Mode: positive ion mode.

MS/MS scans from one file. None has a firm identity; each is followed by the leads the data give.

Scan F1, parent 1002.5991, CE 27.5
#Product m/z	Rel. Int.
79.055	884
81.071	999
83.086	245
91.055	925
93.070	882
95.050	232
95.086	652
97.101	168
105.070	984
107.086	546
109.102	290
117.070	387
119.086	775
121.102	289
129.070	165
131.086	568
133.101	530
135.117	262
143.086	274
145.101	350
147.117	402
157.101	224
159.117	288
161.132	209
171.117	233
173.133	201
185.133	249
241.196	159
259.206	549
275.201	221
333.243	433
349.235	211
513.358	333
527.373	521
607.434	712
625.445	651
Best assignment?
Tentative composition C51H88NO18+.
Assigned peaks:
  625.445 C39H61O6+
  513.358 C32H49O5+
  333.243 C21H33O3+
  275.201 C18H27O2+
  259.206 C18H27O+
  241.196 C18H25+
  185.133 C14H17+
  173.133 C13H17+
  171.117 C13H15+
  161.132 C12H17+
  159.117 C12H15+
  157.101 C12H13+
  147.117 C11H15+
  145.101 C11H13+
  143.086 C11H11+
  135.117 C10H15+
  133.101 C10H13+
  131.086 C10H11+
  129.070 C10H9+
  121.102 C9H13+
  119.086 C9H11+
  117.070 C9H9+
  109.102 C8H13+
  107.086 C8H11+
  105.070 C8H9+
  97.101 C7H13+
  95.086 C7H11+
  95.050 C6H7O+
  93.070 C7H9+
  91.055 C7H7+
  83.086 C6H11+
  81.071 C6H9+
  79.055 C6H7+

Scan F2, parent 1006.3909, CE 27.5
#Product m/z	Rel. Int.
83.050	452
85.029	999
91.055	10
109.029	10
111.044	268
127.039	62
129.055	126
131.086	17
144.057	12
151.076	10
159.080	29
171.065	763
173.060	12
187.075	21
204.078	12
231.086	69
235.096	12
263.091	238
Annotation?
Low-mass fragments fit 129.055 C6H9O3+, 127.039 C6H7O3+, 111.044 C6H7O2+, 85.029 C4H5O2+, 83.050 C5H7O+.

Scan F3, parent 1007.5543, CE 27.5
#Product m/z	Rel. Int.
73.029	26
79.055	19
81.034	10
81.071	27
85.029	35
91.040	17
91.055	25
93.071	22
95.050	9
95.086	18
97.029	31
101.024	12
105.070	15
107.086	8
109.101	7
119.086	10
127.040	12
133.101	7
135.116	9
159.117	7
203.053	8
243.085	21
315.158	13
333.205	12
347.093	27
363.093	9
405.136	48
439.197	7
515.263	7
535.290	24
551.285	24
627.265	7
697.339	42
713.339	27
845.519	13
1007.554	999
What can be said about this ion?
Tentative composition C51H84NaO18+.
Assigned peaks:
  1007.554 C51H84NaO18+ precursor
  697.339 C33H54NaO14+
  515.263 C27H40NaO8+
  439.197 C22H31O9+
  405.136 C15H26NaO11+
  363.093 C14H19O11+
  333.205 C18H30NaO4+
  315.158 C17H24NaO4+
  243.085 C9H16NaO6+
  203.053 C6H12NaO6+
  159.117 C12H15+
  135.116 C10H15+
  133.101 C10H13+
  127.040 C6H7O3+
  119.086 C9H11+
  109.101 C8H13+
  107.086 C8H11+
  105.070 C8H9+
  101.024 C4H5O3+
  97.029 C5H5O2+
  95.086 C7H11+
  95.050 C6H7O+
  93.071 C7H9+
  91.055 C7H7+
  91.040 C3H7O3+
  85.029 C4H5O2+
  81.071 C6H9+
  81.034 C5H5O+
  79.055 C6H7+
  73.029 C3H5O2+

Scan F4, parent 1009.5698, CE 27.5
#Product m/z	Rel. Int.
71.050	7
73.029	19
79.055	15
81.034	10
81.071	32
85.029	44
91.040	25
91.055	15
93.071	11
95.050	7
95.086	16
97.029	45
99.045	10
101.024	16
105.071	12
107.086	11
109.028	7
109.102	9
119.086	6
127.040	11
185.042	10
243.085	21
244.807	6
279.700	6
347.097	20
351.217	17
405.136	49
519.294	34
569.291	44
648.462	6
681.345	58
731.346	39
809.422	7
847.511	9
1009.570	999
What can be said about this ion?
Low-mass fragments fit 119.086 C9H11+, 109.102 C8H13+, 107.086 C8H11+, 105.071 C8H9+, 101.024 C4H5O3+, 97.029 C5H5O2+, 95.086 C7H11+, 95.050 C6H7O+, 85.029 C4H5O2+.

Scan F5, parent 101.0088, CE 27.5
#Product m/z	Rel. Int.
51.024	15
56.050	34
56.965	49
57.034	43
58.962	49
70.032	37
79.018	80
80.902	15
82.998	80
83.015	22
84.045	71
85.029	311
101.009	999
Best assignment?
Mass differences fit H2O to 82.998, C3H6 to 58.962.

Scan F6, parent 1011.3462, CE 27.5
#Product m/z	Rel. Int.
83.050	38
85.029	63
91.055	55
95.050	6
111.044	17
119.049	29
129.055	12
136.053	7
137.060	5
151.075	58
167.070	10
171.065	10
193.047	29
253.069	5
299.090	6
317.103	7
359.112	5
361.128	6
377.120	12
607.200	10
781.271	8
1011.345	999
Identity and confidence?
Low-mass fragments fit 137.060 C8H9O2+, 129.055 C6H9O3+, 111.044 C6H7O2+, 91.055 C7H7+, 85.029 C4H5O2+, 83.050 C5H7O+.

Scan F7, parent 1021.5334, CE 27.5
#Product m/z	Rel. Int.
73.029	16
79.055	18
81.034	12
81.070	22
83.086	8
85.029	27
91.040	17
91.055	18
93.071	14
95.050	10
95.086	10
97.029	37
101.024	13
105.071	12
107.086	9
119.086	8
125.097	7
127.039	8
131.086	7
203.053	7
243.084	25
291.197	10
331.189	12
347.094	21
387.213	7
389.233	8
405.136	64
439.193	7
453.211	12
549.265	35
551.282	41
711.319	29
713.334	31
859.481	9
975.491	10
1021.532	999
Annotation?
Mass differences fit C2H6O to 975.491, C6H10O5 to 859.481. Low-mass fragments fit 131.086 C10H11+, 127.039 C6H7O3+, 125.097 C8H13O+, 119.086 C9H11+, 107.086 C8H11+, 101.024 C4H5O3+, 97.029 C5H5O2+, 93.071 C7H9+, 91.055 C7H7+, 91.040 C3H7O3+, 85.029 C4H5O2+, 81.070 C6H9+, 79.055 C6H7+.

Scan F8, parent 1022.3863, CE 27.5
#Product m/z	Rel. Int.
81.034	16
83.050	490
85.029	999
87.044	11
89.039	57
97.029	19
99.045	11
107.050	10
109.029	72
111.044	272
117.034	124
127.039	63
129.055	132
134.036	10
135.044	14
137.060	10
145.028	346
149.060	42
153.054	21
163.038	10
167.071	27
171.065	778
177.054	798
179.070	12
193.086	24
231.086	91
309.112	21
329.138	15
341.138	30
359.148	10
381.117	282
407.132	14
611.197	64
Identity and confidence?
Low-mass fragments fit 129.055 C6H9O3+, 127.039 C6H7O3+, 111.044 C6H7O2+, 109.029 C6H5O2+, 89.039 C7H5+, 85.029 C4H5O2+, 83.050 C5H7O+.

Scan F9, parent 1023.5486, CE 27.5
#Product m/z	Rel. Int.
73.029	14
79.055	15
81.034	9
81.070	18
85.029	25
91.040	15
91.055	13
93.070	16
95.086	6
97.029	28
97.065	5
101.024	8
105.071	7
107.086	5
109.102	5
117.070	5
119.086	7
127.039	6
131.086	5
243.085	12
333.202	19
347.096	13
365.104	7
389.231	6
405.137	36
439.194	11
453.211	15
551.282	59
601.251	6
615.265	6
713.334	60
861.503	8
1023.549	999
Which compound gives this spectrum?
Likely formula C51H84O19 ([M+Na]+, ion C51H84NaO19+).
Assigned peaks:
  1023.549 C51H84NaO19+ precursor
  601.251 C28H41O14+
  453.211 C21H34NaO9+
  439.194 C20H32NaO9+
  405.137 C15H26NaO11+
  389.231 C21H34NaO5+
  347.096 C12H20NaO10+
  243.085 C9H16NaO6+
  131.086 C10H11+
  127.039 C6H7O3+
  119.086 C9H11+
  117.070 C9H9+
  109.102 C8H13+
  107.086 C8H11+
  105.071 C8H9+
  101.024 C4H5O3+
  97.065 C6H9O+
  97.029 C5H5O2+
  95.086 C7H11+
  93.070 C7H9+
  91.055 C7H7+
  91.040 C3H7O3+
  85.029 C4H5O2+
  81.070 C6H9+
  81.034 C5H5O+
  79.055 C6H7+
  73.029 C3H5O2+

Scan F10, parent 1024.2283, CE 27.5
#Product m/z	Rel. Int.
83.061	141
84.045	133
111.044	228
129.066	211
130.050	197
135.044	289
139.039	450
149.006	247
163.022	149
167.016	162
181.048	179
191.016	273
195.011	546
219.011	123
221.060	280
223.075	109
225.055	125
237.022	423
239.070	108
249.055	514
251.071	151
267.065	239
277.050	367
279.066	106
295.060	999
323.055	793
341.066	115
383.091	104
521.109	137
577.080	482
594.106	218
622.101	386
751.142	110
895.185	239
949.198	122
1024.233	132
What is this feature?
Mass differences fit C2H5NO2 to 949.198. Low-mass fragments fit 139.039 C7H7O3+, 130.050 C5H8NO3+, 129.066 C5H9N2O2+, 111.044 C6H7O2+, 84.045 C4H6NO+.

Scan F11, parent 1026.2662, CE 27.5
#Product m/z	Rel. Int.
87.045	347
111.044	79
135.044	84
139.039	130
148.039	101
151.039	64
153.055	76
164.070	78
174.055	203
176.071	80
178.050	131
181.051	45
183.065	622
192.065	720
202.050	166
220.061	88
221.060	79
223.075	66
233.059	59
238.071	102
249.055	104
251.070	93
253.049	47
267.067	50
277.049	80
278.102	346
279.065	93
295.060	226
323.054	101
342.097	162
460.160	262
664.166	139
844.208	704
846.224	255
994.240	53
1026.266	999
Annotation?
Low-mass fragments fit 153.055 C8H9O3+, 139.039 C7H7O3+, 111.044 C6H7O2+, 87.045 C4H7O2+.

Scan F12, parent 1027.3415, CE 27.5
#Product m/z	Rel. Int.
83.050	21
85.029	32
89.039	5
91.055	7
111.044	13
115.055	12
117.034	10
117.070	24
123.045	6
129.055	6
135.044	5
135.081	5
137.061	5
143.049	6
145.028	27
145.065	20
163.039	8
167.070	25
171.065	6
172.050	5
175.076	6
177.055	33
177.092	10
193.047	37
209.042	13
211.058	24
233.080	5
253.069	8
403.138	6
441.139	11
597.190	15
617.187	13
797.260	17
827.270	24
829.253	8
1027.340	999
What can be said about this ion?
Low-mass fragments fit 171.065 C8H11O4+, 135.081 C9H11O+, 129.055 C6H9O3+, 117.070 C9H9+, 111.044 C6H7O2+, 91.055 C7H7+, 89.039 C7H5+, 85.029 C4H5O2+, 83.050 C5H7O+.

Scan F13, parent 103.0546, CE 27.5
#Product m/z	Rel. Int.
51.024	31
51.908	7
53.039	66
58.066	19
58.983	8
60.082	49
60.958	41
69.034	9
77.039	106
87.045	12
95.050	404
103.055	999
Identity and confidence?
Ion formula C8H7+; adduct and structure open.

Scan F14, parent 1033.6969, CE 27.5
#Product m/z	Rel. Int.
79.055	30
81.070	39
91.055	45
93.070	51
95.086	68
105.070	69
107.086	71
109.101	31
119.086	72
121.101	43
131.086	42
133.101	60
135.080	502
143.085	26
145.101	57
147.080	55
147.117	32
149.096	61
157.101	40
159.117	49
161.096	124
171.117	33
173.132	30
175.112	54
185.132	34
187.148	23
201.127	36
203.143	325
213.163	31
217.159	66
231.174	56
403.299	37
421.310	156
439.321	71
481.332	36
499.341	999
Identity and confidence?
Tentative composition C62H97O12+.
Assigned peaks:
  499.341 C31H47O5+
  439.321 C29H43O3+
  421.310 C29H41O2+
  231.174 C16H23O+
  217.159 C15H21O+
  203.143 C14H19O+
  175.112 C12H15O+
  161.096 C11H13O+
  159.117 C12H15+
  157.101 C12H13+
  149.096 C10H13O+
  147.080 C10H11O+
  145.101 C11H13+
  135.080 C9H11O+
  133.101 C10H13+
  131.086 C10H11+
  121.101 C9H13+
  119.086 C9H11+
  107.086 C8H11+
  105.070 C8H9+
  95.086 C7H11+
  93.070 C7H9+
  91.055 C7H7+

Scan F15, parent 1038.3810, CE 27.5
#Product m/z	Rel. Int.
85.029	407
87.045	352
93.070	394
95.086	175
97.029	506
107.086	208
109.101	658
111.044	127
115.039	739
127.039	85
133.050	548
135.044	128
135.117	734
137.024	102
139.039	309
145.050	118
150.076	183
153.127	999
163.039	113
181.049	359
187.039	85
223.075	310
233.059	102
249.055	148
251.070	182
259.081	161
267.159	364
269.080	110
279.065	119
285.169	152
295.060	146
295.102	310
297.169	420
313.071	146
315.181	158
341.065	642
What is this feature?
Low-mass fragments fit 153.127 C10H17O+, 150.076 C5H12NO4+, 145.050 C6H9O4+, 139.039 C7H7O3+, 135.117 C10H15+, 133.050 C5H9O4+, 127.039 C6H7O3+, 115.039 C5H7O3+, 111.044 C6H7O2+, 109.101 C8H13+, 107.086 C8H11+, 97.029 C5H5O2+, 95.086 C7H11+, 93.070 C7H9+, 87.045 C4H7O2+, 85.029 C4H5O2+.

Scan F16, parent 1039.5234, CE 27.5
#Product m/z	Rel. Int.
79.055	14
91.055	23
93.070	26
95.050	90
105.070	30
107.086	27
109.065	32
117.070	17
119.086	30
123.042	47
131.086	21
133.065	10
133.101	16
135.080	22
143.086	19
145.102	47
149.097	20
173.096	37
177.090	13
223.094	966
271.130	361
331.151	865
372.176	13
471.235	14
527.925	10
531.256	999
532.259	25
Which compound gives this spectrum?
Ion formula C54H80NaO18+; adduct and structure open.
Assigned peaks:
  331.151 C17H24NaO5+
  271.130 C15H20NaO3+
  223.094 C10H16NaO4+
  145.102 C11H13+
  123.042 C5H8NaO2+
  95.050 C6H7O+
